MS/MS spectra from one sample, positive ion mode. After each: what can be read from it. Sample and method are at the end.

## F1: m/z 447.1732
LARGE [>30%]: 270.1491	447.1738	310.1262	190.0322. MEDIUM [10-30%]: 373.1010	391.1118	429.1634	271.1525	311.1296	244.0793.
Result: C26H27N2O3S+; most likely C26H26N2O3S as [M+H]+. No structure assigned. (p = 0.79). Retention time: 1762 s.

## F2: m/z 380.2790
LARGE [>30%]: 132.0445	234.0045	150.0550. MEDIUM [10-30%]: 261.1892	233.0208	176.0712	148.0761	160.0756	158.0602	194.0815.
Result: C22H38NO4+; most likely C22H37NO4 as [M+H]+. No structure assigned. Class: Benzene and substituted derivatives. This scan alone may not settle the call. (p = 0.93). Retention time: 1763 s.
Candidates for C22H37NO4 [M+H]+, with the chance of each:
14% CCCCCCCCCCCCOCC(O)CNc1ccccc1C(=O)O (in silico)
86% not listed

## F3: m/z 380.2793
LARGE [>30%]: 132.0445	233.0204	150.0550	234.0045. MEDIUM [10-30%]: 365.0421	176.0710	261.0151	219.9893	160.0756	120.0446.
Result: C22H38NO4+; most likely C22H37NO4 as [M+H]+. No structure assigned. Class: Benzene and substituted derivatives. This scan alone may not settle the call. (p = 0.93). Retention time: 1767 s.
Candidates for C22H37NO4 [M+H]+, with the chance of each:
14% CCCCCCCCCCCCOCC(O)CNc1ccccc1C(=O)O (in silico)
86% not listed

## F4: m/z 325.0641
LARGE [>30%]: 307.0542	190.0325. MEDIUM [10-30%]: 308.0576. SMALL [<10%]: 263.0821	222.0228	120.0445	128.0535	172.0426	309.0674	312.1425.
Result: C17H13N2O3S+; most likely C17H12N2O3S as [M+H]+. No structure assigned. (p = 0.73). Retention time: 1769 s.
Candidates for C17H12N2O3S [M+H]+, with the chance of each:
12% O=C(O)c1ccccc1N=Cc1csc(-c2ccccc2O)n1 (in silico)
88% not listed

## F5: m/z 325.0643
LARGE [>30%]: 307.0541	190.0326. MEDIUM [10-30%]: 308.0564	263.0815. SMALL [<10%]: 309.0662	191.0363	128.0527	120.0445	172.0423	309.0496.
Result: C17H13N2O3S+; most likely C17H12N2O3S as [M+H]+. No structure assigned. (p = 0.72). Retention time: 1771 s.
Candidates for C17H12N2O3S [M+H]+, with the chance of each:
12% O=C(O)c1ccccc1N=Cc1csc(-c2ccccc2O)n1 (in silico)
88% not listed

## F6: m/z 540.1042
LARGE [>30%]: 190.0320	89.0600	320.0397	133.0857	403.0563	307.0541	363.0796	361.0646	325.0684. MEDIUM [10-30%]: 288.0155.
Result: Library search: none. No formula scored well. By mass alone: 133.0857 C6H13O3+, 89.0600 C4H9O2+. Possible markers: 133.0857 (polyethylene glycol unit), 89.0600 (polyethylene glycol unit). Retention time: 1771 s.

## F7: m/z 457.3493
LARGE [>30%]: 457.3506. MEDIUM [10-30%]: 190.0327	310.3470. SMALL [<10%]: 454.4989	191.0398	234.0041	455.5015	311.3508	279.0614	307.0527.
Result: The ion is C24H50NaO6+. Another ion of the same compound would help confirm this. Retention time: 1772 s.

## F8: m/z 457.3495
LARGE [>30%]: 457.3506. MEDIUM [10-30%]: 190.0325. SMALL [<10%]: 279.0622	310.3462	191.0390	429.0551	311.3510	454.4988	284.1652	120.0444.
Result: The ion is C24H50NaO6+. Another ion of the same compound would help confirm this. Retention time: 1774 s.

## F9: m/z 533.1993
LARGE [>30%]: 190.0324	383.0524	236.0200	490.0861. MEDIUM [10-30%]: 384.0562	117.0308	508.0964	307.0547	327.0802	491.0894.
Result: Ion formula probably C26H38NaO6S2+. This scan alone may not settle the call. Much of the strong signal is not assigned to this ion. Retention time: 1774 s.

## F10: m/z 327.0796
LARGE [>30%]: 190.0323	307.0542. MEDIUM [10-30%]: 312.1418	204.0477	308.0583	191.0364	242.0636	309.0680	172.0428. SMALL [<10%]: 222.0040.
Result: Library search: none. Ranked ion formulas (unconfirmed): C17H15N2O3S+ (68% of fragment height). The first would be C17H14N2O3S as [M+H]+. Retention time: 1777 s.

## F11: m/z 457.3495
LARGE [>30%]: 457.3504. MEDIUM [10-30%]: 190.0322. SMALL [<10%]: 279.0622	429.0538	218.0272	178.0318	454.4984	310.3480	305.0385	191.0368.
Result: The ion is C24H50NaO6+. Another ion of the same compound would help confirm this. Retention time: 1777 s.

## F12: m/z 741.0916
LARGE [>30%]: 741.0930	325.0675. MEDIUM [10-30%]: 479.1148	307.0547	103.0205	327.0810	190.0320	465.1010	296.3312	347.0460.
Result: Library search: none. No formula scored well. Retention time: 1779 s.

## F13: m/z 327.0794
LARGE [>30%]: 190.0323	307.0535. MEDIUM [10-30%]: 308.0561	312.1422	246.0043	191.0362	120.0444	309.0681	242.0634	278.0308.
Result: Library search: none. Ranked ion formulas (unconfirmed): C17H15N2O3S+ (58% of fragment height). The first would be C17H14N2O3S as [M+H]+. Retention time: 1780 s.

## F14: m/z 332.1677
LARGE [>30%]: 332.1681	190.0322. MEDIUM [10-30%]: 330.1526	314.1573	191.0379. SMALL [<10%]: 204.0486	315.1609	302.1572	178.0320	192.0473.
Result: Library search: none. Ranked ion formulas (unconfirmed): C13H27NNaO7+ (69% of fragment height); C19H26NO2S+ (69% of fragment height). The first would be C13H27NO7 as [M+Na]+. Mass differences fit H2O to 314.1573. Retention time: 1782 s.

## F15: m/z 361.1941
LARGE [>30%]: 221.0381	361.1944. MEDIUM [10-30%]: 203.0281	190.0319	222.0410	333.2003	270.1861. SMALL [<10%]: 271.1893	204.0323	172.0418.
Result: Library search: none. Ranked ion formulas (unconfirmed): C20H29N2O2S+ (70% of fragment height). Mass differences fit CO to 333.2003. Retention time: 1784 s.

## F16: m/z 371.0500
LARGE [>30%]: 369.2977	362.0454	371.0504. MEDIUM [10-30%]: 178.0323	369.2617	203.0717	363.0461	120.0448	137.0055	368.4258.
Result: Likely iron adduct ion: FeC17H19N2O2S+. (p = 0.67). Retention time: 1785 s.

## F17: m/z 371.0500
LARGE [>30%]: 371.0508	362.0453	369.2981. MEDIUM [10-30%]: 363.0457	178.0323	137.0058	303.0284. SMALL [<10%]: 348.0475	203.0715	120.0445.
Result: Likely iron adduct ion: FeC17H19N2O2S+. (p = 0.67). Retention time: 1788 s.

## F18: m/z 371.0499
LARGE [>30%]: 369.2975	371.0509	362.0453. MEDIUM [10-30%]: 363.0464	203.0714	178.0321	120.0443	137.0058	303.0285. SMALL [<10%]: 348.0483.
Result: Likely iron adduct ion: FeC17H19N2O2S+. (p = 0.67). Retention time: 1789 s.

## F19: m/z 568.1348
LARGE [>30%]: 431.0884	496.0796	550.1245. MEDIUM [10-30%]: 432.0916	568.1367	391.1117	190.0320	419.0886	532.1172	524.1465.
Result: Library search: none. Ranked ion formulas (unconfirmed): C20H31N3O12PS+ (92% of fragment height); C21H31ClN3O11S+ (92% of fragment height). Mass differences fit H2O to 550.1245, CO2 to 524.1465. Retention time: 1789 s.

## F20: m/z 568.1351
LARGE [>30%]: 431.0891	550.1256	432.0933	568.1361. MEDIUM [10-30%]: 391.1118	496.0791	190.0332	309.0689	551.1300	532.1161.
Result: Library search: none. Ranked ion formulas (unconfirmed): C20H31N3O12PS+ (95% of fragment height); C21H31ClN3O11S+ (95% of fragment height). Mass differences fit H2O to 550.1256, 2 H2O to 532.1161. Retention time: 1791 s.

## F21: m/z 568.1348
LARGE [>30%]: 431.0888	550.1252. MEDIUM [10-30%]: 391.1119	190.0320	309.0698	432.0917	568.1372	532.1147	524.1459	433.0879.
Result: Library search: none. Ranked ion formulas (unconfirmed): C20H31N3O12PS+ (96% of fragment height); C21H31ClN3O11S+ (96% of fragment height). Mass differences fit H2O to 550.1252, 2 H2O to 532.1147, CO2 to 524.1459. Retention time: 1792 s.

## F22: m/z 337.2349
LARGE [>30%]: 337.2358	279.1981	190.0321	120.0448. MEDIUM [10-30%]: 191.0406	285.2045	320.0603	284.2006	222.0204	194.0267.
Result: Ion formula probably C18H34NaO4+. This scan alone may not settle the call. Much of the strong signal is not assigned to this ion. Retention time: 1793 s.

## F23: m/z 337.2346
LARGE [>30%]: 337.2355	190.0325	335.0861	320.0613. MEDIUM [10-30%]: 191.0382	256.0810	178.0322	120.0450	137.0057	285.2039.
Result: Ion formula probably C18H34NaO4+. This scan alone may not settle the call. Much of the strong signal is not assigned to this ion. Retention time: 1796 s.

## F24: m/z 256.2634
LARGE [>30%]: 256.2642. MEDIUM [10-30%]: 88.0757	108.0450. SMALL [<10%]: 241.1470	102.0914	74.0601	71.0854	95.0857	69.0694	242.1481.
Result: C16H34NO+; most likely C16H33NO as [M+H]+. No structure assigned. (p = 0.74). Retention time: 1797 s.
Candidates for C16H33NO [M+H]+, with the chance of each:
24% Palmitamide, CCCCCCCCCCCCCCCC(N)=O
76% not listed

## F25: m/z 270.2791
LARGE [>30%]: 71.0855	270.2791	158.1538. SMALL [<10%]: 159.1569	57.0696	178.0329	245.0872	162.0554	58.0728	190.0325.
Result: C17H36NO+; most likely C17H35NO as [M+H]+. No structure assigned. This scan alone may not settle the call. (p = 0.77). Retention time: 1805 s.

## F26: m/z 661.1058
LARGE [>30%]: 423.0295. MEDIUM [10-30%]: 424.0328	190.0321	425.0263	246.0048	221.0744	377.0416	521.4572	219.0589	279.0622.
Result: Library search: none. Ranked ion formulas (unconfirmed): C33H22N2NaO12+ (85% of fragment height). Retention time: 1805 s.

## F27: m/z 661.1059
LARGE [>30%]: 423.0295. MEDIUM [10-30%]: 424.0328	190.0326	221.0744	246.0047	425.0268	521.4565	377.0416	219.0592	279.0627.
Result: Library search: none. Ranked ion formulas (unconfirmed): C33H22N2NaO12+ (80% of fragment height). Retention time: 1807 s.

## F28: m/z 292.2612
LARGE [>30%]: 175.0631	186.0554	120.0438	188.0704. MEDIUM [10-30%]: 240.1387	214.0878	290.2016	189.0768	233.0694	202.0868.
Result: Ion formula probably C17H35NNaO+. Another ion of the same compound would help confirm this. Much of the strong signal is not assigned to this ion. Retention time: 1808 s.

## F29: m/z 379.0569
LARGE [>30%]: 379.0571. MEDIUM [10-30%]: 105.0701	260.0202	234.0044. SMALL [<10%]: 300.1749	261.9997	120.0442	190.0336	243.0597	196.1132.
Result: C20H15N2O2S2+; most likely C20H14N2O2S2 as [M+H]+. No structure assigned. (p = 0.76). Retention time: 1808 s.

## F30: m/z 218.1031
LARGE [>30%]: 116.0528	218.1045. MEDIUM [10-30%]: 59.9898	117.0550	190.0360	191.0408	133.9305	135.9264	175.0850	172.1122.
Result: Ion formula probably C10H20NS2+. This scan alone may not settle the call. Retention time: 1815 s.

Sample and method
Organism: Pseudomonas aeruginosa
Instrument: maXis
Preparation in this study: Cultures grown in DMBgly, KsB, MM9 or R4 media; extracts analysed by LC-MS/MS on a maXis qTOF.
Medium: DMBgly
Strain: TUEPA
Title: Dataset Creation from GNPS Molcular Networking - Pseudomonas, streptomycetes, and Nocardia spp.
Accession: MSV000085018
